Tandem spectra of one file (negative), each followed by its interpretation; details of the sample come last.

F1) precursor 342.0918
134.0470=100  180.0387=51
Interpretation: The ion is C15H17O9-. The selected precursor is its M+1 isotope peak. tR 2.7 min. CE 30.

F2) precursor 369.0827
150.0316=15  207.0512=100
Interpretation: The ion is C16H17O10-. This scan alone may not settle the call. tR 2.7 min. CE 30.
Peaks:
  150.0316 C8H6O3-•
  207.0512 C7H11O7-

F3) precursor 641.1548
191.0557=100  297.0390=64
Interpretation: Tentative composition C31H29O15-. tR 2.7 min. CE 30.
Peaks:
  191.0557 C7H11O6-
  297.0390 C16H9O6-

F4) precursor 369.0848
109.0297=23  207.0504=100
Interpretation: Likely formula C16H18O10 ([M-H]-, ion C16H17O10-). tR 2.7 min. CE 30.
Peaks:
  109.0297 C6H5O2-
  207.0504 C7H11O7-
Possible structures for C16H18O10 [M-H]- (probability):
  O=C(C=Cc1ccc(O)c(O)c1)OC1CC(O)(C(=O)O)C(O)C(O)C1O: 0.13
  O=C(C=Cc1ccc(O)c(O)c1)OC1C(O)C(O)CC(O)(C(=O)O)C1O (in silico): 0.06
  other: 0.81

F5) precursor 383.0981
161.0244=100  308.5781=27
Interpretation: Likely formula C17H20O10 ([M-H]-, ion C17H19O10-). This scan alone may not settle the call. tR 2.6 min. CE 30.
Peaks:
  161.0244 C9H5O3-

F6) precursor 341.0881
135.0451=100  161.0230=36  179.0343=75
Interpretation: [M-H]- of C15H18O9; probably Caffeic acid hexoside, O=C(C=Cc1ccc(O)c(O)c1)OC1OC(CO)C(O)C(O)C1O or a near isomer. tR 2.6 min. CE 30.
Peaks:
  135.0451 C8H7O2-
  179.0343 C9H7O4-
Possible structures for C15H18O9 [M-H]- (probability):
  Caffeic acid hexoside, O=C(C=Cc1ccc(O)c(O)c1)OC1OC(CO)C(O)C(O)C1O: 0.13
  O=C(C=Cc1ccc(O)c(O)c1)OC1C(O)C(O)C(O)C(O)C1O: 0.05
  O=CC(OC(=O)C=Cc1ccc(O)c(O)c1)C(O)C(O)C(O)CO: 0.05
  Glucocaffeic acid, O=C(O)C=Cc1ccc(OC2OC(CO)C(O)C(O)C2O)c(O)c1: 0.04
  Caffeic acid 3-glucoside, O=C(O)C=Cc1ccc(O)c(OC2OC(CO)C(O)C(O)C2O)c1: 0.03
  other: 0.70

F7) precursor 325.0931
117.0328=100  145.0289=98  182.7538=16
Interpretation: Tentative composition C15H17O8-. This scan alone may not settle the call. Some main peaks are unassigned, so the spectrum may be mixed. tR 2.7 min. CE 30.

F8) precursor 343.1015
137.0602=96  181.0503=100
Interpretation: Tentative composition C15H19O9-. tR 2.6 min. CE 30.
Peaks:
  137.0602 C8H9O2-
  181.0503 C9H9O4-

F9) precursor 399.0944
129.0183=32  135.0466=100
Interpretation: Tentative composition C17H19O11-. This scan alone may not settle the call. tR 2.6 min. CE 30.

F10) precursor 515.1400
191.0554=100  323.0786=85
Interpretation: Tentative composition C22H27O14-. tR 2.6 min. CE 30.
Peaks:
  191.0554 C7H11O6-
  323.0786 C15H15O8-

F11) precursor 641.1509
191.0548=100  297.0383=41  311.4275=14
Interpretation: Tentative composition C31H29O15-. tR 2.7 min. CE 30.
Peaks:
  191.0548 C7H11O6-

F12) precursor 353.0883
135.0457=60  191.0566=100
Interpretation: [M-H]- of C16H18O9, probably Chlorogenic Acid, O=C(C=Cc1ccc(O)c(O)c1)OC1CC(O)(C(=O)O)CC(O)C1O. Class: Cinnamic acids and derivatives. tR 2.6 min. CE 30.
Peaks:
  135.0457 C8H7O2- (*C=Cc1ccc(O)c(O)c1)
  191.0566 C7H11O6- quinate
Possible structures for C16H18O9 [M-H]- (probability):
  Chlorogenic Acid, O=C(C=Cc1ccc(O)c(O)c1)OC1CC(O)(C(=O)O)CC(O)C1O: 0.84
  Cryptochlorogenic acid, O=C(C=Cc1ccc(O)c(O)c1)OC1C(O)CC(O)(C(=O)O)CC1O: 0.04
  other: 0.12

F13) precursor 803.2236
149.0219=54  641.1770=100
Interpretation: Tentative composition C34H43O22-. This scan alone may not settle the call. tR 2.6 min. CE 30.

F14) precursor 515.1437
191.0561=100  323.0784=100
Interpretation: Tentative composition C22H27O14-. tR 2.6 min. CE 30.
Peaks:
  191.0561 C7H11O6-
  323.0784 C15H15O8-

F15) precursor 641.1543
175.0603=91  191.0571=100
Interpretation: Tentative composition C31H29O15-. This scan alone may not settle the call. tR 2.6 min. CE 30.

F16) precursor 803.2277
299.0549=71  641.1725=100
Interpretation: Tentative composition C34H43O22-. This scan alone may not settle the call. tR 2.7 min. CE 30.
Peaks:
  299.0549 C16H11O6-
  641.1725 C28H33O17-

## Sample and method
Organism or sample type: Ipomoea batatas
Mass spectrometer: Shimadzu LCMS-9030
Preparation in this study: Leaves ground in liquid nitrogen, extracted with 80% ice-cold methanol, sonicated, centrifuged, filtered (0.22 µm). Reversed-phase C18 UHPLC, Shimadzu LCMS-9030 qTOF, negative mode.
This injection: extract: 80% methanol; strain: Bellevue; material: leaves; method: reversed-phase C18, negative mode, Shimadzu LCMS-9030 qTOF; sample source: leaves Biological Replication
Study: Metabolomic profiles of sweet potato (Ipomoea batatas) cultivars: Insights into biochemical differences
